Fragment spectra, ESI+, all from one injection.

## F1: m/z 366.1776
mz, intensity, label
70.065, 24, C4H8N+
72.081, 8, C4H10N+
86.096, 8, C5H12N+
110.071, 100, C5H8N3+
156.077, 56, C6H10N3O2+
166.061, 14, C7H8N3O2+
183.113, 7, C9H15N2O2+
229.155, 9, C11H21N2O3+
234.124, 8, C12H16N3O2+
235.120, 9, C11H15N4O2+
251.151, 14, C12H19N4O2+
Best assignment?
Tentative composition C16H24N5O5+. Confidence 0.85. RT 1.3 min.

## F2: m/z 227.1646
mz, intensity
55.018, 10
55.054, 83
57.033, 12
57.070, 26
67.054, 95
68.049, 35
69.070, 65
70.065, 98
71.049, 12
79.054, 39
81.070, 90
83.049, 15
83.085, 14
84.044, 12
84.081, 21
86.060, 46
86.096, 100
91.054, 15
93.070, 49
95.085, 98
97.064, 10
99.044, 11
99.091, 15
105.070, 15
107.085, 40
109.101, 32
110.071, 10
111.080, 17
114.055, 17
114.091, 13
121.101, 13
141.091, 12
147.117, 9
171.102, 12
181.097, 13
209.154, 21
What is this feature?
Neutral losses: H2O to 209.154, C4H8 to 171.102. Small ions: 171.102 C9H15O3+, 141.091 C8H13O2+, 121.101 C9H13+, 111.080 C7H11O+, 109.101 C8H13+, 107.085 C8H11+, 99.044 C5H7O2+, 95.085 C7H11+, 93.070 C7H9+, 83.085 C6H11+, 83.049 C5H7O+, 81.070 C6H9+, 79.054 C6H7+, 71.049 C4H7O+, 69.070 C5H9+, 67.054 C5H7+, 57.070 C4H9+, 57.033 C3H5O+, 55.054 C4H7+, 55.018 C3H3O+. No confident formula. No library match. RT 1.4 min.

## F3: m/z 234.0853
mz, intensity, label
55.054, 7, C4H7+
55.934, 5, 
56.049, 6, C3H6N+
60.044, 4, C2H6NO+
68.049, 5, C4H6N+
69.070, 8, C5H9+
70.065, 20, C4H8N+
72.080, 14, C4H10N+
73.084, 6, 
74.060, 4, C3H8NO+
81.045, 4, C4H5N2+
83.060, 4, C4H7N2+
84.044, 8, C4H6NO+
84.080, 39, C5H10N+
86.096, 16, C5H12N+
87.099, 4, 
88.039, 11, C3H6NO2+
89.043, 3, 
93.044, 5, C5H5N2+
94.052, 26, C5H6N2+•
95.060, 37, C5H7N2+
98.096, 5, C6H12N+
108.056, 4, C5H6N3+
110.071, 21, C5H8N3+
120.055, 4, 
121.064, 3, C8H9O+
129.102, 4, C6H13N2O+
130.086, 4, C6H12NO2+
130.999, 4, 
136.062, 4, 
142.122, 4, 
160.086, 5, C9H10N3+
162.102, 9, 
188.127, 5, 
190.133, 7, 
234.085, 100, precursor
What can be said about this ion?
Tentative composition C9H13N3NaO3+. Another ion of the same compound would help confirm this. Confidence 0.77. RT 1.2 min.

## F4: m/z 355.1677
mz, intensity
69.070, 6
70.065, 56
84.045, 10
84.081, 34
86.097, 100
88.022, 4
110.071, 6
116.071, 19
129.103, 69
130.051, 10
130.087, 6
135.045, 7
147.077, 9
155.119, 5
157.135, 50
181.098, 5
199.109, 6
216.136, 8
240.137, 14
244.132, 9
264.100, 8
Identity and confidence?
Small ions: 110.071 C5H8N3+, 86.097 C5H12N+, 84.081 C5H10N+, 84.045 C4H6NO+, 70.065 C4H8N+, 69.070 C5H9+. No confident formula. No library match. RT 1.4 min.

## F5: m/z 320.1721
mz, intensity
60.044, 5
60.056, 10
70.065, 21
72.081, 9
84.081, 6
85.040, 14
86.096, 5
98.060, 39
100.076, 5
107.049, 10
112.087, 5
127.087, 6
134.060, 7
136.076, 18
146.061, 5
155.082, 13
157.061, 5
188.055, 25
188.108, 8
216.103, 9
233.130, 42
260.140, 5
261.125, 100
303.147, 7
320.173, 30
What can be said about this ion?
Ion C15H22N5O3+, likely [M+H]+ of C15H21N5O3; structure open. RT 1.3 min.

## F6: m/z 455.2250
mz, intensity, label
70.065, 40, C4H8N+
71.068, 8, 
86.096, 30, C5H12N+
98.060, 5, C5H8NO+
110.071, 44, C5H8N3+
156.077, 100, C6H10N3O2+
169.061, 4, C7H9N2O3+
183.149, 11, C10H19N2O+
184.152, 9, 
211.144, 8, C11H19N2O2+
212.147, 7, 
244.166, 12, C11H22N3O3+
245.169, 13, 
341.218, 8, C16H29N4O4+
342.221, 21, 
Annotation?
Tentative composition C19H31N6O7+. Another ion of the same compound would help confirm this. Confidence 0.60. RT 1.2 min.

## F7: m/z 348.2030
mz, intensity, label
69.070, 8, C5H9+
70.029, 7, C3H4NO+
70.065, 11, C4H8N+
72.081, 17, C4H10N+
74.060, 9, C3H8NO+
84.045, 7, C4H6NO+
84.081, 10, C5H10N+
86.097, 100, C5H12N+
87.100, 4, 
102.055, 8, C4H8NO2+
110.072, 15, C5H8N3+
120.066, 8, C4H10NO3+
129.103, 5, C6H13N2O+
130.051, 4, C5H8NO3+
136.063, 18, C5H6N5+
144.066, 20, C6H10NO3+
200.057, 10, 
217.083, 33, 
229.119, 5, 
235.094, 15, C11H13N3O3+•
235.122, 8, 
330.195, 5, 
Identity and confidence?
Tentative composition C17H26N5O3+. Another ion of the same compound would help confirm this. Confidence 0.85. RT 1.4 min.

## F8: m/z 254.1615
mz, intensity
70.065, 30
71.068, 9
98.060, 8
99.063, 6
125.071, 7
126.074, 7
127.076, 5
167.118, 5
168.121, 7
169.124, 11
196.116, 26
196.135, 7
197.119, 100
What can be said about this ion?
Ion formula C11H20N5O2+; adduct and structure open. This scan alone may not settle the call. Some main peaks are unassigned, so the spectrum may be mixed. RT 1.3 min.

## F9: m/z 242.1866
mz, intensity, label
60.044, 7, C2H6NO+
70.065, 7, C4H8N+
72.044, 7, C3H6NO+
72.081, 55, C4H10N+
84.081, 7, C5H10N+
85.076, 82, C4H9N2+
111.092, 10, C6H11N2+
114.091, 88, C6H12NO+
129.102, 100, C6H13N2O+
198.160, 37, C10H20N3O+
242.187, 95, precursor
Annotation?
Tentative composition C12H24N3O2+. This scan alone may not settle the call. Confidence 0.69. RT 1.3 min.

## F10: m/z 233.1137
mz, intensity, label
55.054, 12, C4H7+
70.029, 30, C3H4NO+
70.065, 5, C4H8N+
72.081, 100, C4H10N+
74.024, 25, C2H4NO2+
84.081, 6, C5H10N+
86.096, 13, C5H12N+
118.086, 9, C5H12NO2+
141.103, 4, C7H13N2O+
146.061, 4, 
187.108, 7, C8H15N2O3+
Which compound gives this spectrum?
[M+H]+ of C9H16N2O5; a weak lead is Aspartyl-Valine, CC(C)C(NC(=O)C(N)CC(=O)O)C(=O)O or something close to it. Confidence 0.66. RT 1.3 min.
Structure candidates for C9H16N2O5 [M+H]+, most likely first: CC(C)C(NC(=O)CC(N)C(=O)O)C(=O)O (13%); Aspartyl-Valine, CC(C)C(NC(=O)C(N)CC(=O)O)C(=O)O (13%); none of these (74%)

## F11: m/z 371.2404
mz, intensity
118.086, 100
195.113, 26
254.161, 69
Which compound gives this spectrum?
Small ions: 118.086 C5H12NO2+. No confident formula. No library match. RT 1.3 min.

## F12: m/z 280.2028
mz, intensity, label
70.065, 9, C4H8N+
84.081, 42, C5H10N+
86.096, 13, C5H12N+
110.071, 4, C5H8N3+
120.081, 31, C8H10N+
130.086, 7, C6H12NO2+
151.123, 100, C9H15N2+
219.186, 16, C14H23N2+
235.181, 99, C14H23N2O+
280.203, 70, precursor
Which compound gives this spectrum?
Tentative composition C15H26N3O2+. Confidence 0.61. RT 1.3 min.

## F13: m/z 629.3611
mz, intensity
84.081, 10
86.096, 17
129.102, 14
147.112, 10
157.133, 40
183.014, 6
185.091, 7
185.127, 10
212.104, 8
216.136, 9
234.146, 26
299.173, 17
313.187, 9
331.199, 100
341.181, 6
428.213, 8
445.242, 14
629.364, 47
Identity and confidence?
Small ions: 157.133 C8H17N2O+, 129.102 C6H13N2O+, 86.096 C5H12N+, 84.081 C5H10N+. No confident formula. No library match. RT 1.3 min.

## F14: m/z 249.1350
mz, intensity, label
55.054, 5, C4H7+
56.049, 6, C3H6N+
70.065, 44, C4H8N+
72.080, 10, C4H10N+
81.044, 13, C4H5N2+
82.065, 6, C5H8N+
83.049, 5, C5H7O+
84.044, 6, C4H6NO+
84.080, 23, C5H10N+
85.065, 3, C5H9O+
86.096, 7, C5H12N+
95.086, 3, C7H11+
96.055, 4, C4H6N3+
98.059, 3, C5H8NO+
110.071, 13, C5H8N3+
122.071, 8, C6H8N3+
123.079, 9, C6H9N3+•
133.076, 6, C8H9N2+
134.071, 6, C7H8N3+
137.070, 4, C7H9N2O+
137.082, 7, C6H9N4+
148.087, 9, C8H10N3+
149.095, 5, 
150.102, 4, C8H12N3+
160.087, 6, C9H10N3+
171.080, 4, 
174.102, 32, C10H12N3+
176.081, 9, C9H10N3O+
178.098, 8, C9H12N3O+
186.103, 5, C11H12N3+
189.113, 7, C10H13N4+
190.121, 7, C10H14N4+•
203.093, 4, C10H11N4O+
204.113, 6, C11H14N3O+
219.124, 62, C11H15N4O+
249.135, 100, precursor
Which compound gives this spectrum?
Tentative composition C12H17N4O2+. Confidence 0.79. RT 1.4 min.

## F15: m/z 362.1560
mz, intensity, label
70.065, 8, C4H8N+
72.081, 43, C4H10N+
84.044, 16, C4H6NO+
84.080, 10, C5H10N+
86.096, 36, C5H12N+
87.100, 9, 
88.039, 8, C3H6NO2+
102.055, 8, C4H8NO2+
110.071, 5, C5H8N3+
127.086, 13, C6H11N2O+
129.102, 7, C6H13N2O+
130.050, 13, C5H8NO3+
130.086, 4, C6H12NO2+
142.086, 15, C7H12NO2+
148.060, 25, C5H10NO4+
169.097, 8, C8H13N2O2+
187.108, 100, C8H15N2O3+
215.103, 5, C9H15N2O4+
226.113, 10, 
249.072, 7, C8H13N2O7+
What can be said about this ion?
[M+H]+ of C14H23N3O8; a weak lead is Asp-Val-Glu, CC(C)C(NC(=O)C(N)CC(=O)O)C(=O)NC(CCC(=O)O)C(=O)O or something close to it. Class: Polypeptides. Confidence 0.52. RT 1.2 min.
Structure candidates for C14H23N3O8 [M+H]+, most likely first: Asp-Val-Glu, CC(C)C(NC(=O)C(N)CC(=O)O)C(=O)NC(CCC(=O)O)C(=O)O (42%); Val-Asp-Glu, CC(C)C(N)C(=O)NC(CC(=O)O)C(=O)NC(CCC(=O)O)C(=O)O (7%); none of these (51%)

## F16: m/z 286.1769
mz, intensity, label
70.065, 100, C4H8N+
72.080, 23, C4H10N+
86.096, 8, C5H12N+
143.118, 5, C7H15N2O+
187.108, 54, C8H15N2O3+
Which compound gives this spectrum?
[M+H]+ of C13H23N3O4; a weak lead is Val-Pro-Ala, CC(NC(=O)C1CCCN1C(=O)C(N)C(C)C)C(=O)O or something close to it. Confidence 0.50. RT 1.3 min.

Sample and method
Organism: Escherichia coli
Instrument: Orbitrap ID-X
Medium: LB
Extract: methanol pellet extraction
Method: Orbitrap ID-X LC-MS/MS
Dataset: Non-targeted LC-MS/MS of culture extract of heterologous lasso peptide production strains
